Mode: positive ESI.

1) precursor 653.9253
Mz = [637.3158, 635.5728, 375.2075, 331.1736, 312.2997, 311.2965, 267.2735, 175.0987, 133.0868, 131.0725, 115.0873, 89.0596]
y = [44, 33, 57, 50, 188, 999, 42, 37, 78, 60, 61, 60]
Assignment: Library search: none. No formula scored well. Fragments with one fitting formula: 133.0868 C6H13O3+, 115.0873 C5H11N2O+, 89.0596 C4H9O2+. It comes off at 8.3 min.

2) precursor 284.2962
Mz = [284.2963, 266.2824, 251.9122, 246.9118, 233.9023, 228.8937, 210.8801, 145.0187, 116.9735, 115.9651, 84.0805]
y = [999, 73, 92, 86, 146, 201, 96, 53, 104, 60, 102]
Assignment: The ion is C18H38NO+. This scan alone may not settle the call. It comes off at 9.3 min.

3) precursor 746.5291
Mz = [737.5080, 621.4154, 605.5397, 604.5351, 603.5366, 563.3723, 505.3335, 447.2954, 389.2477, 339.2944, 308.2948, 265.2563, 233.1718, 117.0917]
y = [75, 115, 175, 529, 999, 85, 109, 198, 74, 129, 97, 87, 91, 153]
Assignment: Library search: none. No formula scored well. Fragments with one fitting formula: 117.0917 C6H13O2+. It comes off at 9.4 min.

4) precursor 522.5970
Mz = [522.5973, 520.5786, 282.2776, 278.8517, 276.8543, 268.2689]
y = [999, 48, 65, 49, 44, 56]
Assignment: Tentative composition C36H76N+. It comes off at 11.0 min.

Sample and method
Species: Leptospira
Mass spectrometer: maXis
Study design: Three Leptospira strains were grown in two media, a minimal medium and a medium with vitamin B12, to compare their metabolite profiles. Blanks and standard mixes were run alongside the cultures.
Medium: minimal medium
Method: C18 LC-MS/MS positive mode, maXis
Strain: Paris
Data set: Leptospira-media-test
MassIVE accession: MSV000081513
